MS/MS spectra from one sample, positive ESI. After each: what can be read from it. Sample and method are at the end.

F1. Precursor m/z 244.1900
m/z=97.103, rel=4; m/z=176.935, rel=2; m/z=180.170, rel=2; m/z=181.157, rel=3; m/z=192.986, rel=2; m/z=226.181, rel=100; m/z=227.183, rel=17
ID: Losses from the precursor: H2O to 226.181. Ion formula C13H26NO3+; adduct and structure open. A better scan would help confirm this. It comes off at 4.1 min.

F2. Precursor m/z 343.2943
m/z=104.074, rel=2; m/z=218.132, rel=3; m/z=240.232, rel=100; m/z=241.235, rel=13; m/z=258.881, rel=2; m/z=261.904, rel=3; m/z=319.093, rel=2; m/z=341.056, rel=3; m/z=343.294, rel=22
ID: Ion formula C19H39N2O3+; adduct and structure open. Class: Carboxylic acids and derivatives. A better scan would help confirm this. It comes off at 4.7 min.

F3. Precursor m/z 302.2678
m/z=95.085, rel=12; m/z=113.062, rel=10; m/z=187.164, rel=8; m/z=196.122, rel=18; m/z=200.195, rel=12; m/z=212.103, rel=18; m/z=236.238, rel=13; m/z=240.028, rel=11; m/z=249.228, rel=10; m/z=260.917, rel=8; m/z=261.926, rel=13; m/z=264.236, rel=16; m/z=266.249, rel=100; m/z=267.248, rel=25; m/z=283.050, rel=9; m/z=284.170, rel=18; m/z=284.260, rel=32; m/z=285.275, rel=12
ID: Losses from the precursor: 2 H2O to 266.249. Tentative composition C17H36NO3+. It comes off at 4.6 min.

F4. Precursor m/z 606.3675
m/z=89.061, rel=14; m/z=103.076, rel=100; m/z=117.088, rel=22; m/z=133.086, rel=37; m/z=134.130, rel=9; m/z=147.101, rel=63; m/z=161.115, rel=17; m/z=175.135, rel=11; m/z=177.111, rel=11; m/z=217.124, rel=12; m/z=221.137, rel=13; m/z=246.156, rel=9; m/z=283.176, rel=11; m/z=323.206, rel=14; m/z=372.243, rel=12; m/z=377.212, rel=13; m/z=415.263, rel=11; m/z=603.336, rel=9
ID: Small ions: 134.130 C5H16N3O+, 89.061 C4H9O2+. Formula: undetermined. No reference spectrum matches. It comes off at 4.4 min.

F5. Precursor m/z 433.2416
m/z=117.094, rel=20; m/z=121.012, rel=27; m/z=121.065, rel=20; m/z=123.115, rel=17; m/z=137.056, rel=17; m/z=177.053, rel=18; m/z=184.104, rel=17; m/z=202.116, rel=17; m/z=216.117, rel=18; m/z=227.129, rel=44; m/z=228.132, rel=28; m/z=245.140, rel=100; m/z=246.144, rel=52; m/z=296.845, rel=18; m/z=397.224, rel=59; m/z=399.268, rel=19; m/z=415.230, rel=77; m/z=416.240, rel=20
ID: Losses from the precursor: H2O to 415.230. Tentative composition C21H37O9+. It comes off at 4.3 min.

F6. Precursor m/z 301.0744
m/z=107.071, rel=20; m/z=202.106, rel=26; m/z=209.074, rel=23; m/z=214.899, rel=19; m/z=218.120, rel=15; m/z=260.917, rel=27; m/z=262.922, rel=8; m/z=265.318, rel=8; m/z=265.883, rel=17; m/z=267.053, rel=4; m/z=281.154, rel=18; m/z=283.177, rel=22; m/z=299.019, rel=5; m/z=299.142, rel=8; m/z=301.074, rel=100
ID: Tentative composition C18H15NaOP+. This ion alone may not settle the call. Some main peaks are unassigned, so the spectrum may be mixed. It comes off at 4.5 min.

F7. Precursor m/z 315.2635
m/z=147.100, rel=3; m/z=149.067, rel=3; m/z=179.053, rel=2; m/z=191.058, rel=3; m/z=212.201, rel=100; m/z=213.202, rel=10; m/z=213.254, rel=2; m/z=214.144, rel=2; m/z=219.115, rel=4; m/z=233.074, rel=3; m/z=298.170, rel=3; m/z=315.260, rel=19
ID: Ion formula C17H35N2O3+; adduct and structure open. A better scan would help confirm this. It comes off at 4.0 min.
Candidates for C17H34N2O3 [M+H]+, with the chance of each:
2-[3-(decanoylamino)propyl-dimethylazaniumyl]acetate, CCCCCCCCCC(=O)NCCC[N+](C)(C)CC(=O)[O-] 0.48
other 0.52

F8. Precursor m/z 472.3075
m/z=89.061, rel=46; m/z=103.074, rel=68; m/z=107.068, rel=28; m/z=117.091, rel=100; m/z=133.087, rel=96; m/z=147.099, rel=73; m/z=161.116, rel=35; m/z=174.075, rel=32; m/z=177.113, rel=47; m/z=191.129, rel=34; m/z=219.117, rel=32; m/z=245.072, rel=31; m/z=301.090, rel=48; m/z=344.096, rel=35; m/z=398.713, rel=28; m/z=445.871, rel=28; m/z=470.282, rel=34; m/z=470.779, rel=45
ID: Tentative composition C21H46NO10+. The call may need more than this one scan. It comes off at 4.3 min.

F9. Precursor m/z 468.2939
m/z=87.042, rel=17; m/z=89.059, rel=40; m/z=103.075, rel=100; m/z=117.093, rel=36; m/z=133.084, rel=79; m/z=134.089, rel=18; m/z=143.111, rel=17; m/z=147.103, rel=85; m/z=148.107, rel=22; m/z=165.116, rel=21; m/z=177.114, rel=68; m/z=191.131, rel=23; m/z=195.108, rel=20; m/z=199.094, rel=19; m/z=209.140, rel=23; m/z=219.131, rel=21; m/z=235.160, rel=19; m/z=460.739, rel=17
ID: Small ions: 89.059 C4H9O2+, 87.042 C4H7O2+. Formula: undetermined. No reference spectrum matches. It comes off at 4.5 min.

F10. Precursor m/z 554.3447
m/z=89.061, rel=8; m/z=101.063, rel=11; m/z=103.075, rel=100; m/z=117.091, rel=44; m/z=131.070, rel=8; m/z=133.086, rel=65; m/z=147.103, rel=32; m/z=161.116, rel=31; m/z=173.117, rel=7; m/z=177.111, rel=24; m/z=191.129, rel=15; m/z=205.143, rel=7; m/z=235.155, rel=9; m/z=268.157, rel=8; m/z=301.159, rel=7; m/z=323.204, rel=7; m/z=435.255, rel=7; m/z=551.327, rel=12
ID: Small ions: 89.061 C4H9O2+. Formula candidates: C26H53NO9P+ 0.23. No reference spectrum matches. It comes off at 4.7 min.

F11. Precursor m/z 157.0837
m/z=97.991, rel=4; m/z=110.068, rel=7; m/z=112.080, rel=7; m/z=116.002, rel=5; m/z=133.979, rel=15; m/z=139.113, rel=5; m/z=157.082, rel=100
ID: Tentative composition C6H14NaO3+. A better scan would help confirm this. It comes off at 4.5 min.

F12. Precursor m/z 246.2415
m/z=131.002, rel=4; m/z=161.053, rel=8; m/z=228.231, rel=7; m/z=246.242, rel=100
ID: Losses from the precursor: H2O to 228.231. Tentative composition C14H32NO2+. A better scan would help confirm this. It comes off at 4.0 min.

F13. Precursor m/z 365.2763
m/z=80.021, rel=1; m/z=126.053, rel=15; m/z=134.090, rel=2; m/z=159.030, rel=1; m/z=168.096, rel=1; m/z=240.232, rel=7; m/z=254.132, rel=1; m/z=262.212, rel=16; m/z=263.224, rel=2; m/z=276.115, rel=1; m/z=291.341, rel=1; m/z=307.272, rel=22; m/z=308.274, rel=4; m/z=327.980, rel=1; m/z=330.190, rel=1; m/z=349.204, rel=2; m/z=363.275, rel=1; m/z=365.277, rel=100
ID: [M+Na]+ of C19H38N2O3; probably Lauramidopropyl betaine, CCCCCCCCCCCC(=O)NCCC[N+](C)(C)CC(=O)[O-] or a near isomer. Class: Carboxylic acids and derivatives. It comes off at 4.6 min.
Candidates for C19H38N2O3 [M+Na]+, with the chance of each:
Lauramidopropyl betaine, CCCCCCCCCCCC(=O)NCCC[N+](C)(C)CC(=O)[O-] 0.89
other 0.11

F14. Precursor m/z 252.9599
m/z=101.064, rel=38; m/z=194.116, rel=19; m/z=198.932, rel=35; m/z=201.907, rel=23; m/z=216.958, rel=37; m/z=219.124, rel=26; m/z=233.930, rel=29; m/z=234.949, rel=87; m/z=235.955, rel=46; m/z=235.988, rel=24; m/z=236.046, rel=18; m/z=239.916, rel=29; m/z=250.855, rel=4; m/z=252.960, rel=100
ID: Likely inorganic or metal-containing ion. A better scan would help confirm this. It comes off at 4.1 min.

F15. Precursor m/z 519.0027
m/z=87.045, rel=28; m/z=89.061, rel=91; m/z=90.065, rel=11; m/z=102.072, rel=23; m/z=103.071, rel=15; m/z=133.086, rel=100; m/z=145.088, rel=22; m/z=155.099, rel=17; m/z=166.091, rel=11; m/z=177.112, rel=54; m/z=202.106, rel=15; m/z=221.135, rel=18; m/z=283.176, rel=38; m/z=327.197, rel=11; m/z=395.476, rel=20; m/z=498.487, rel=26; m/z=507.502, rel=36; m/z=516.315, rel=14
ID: Small ions: 89.061 C4H9O2+, 87.045 C4H7O2+. Formula: undetermined. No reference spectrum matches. It comes off at 4.1 min.

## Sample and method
Species: Homo sapiens
MS platform: maXis
Study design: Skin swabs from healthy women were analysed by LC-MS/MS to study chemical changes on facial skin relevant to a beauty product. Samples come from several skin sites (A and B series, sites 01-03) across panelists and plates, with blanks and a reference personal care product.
Sample: material: facial skin swab; method: C18 reverse phase, ESI positive, maXis; extract: ethanol-water 1:1; clinical group: healthy
Title: Shiseido skin samples
Keywords: skin, beauty products
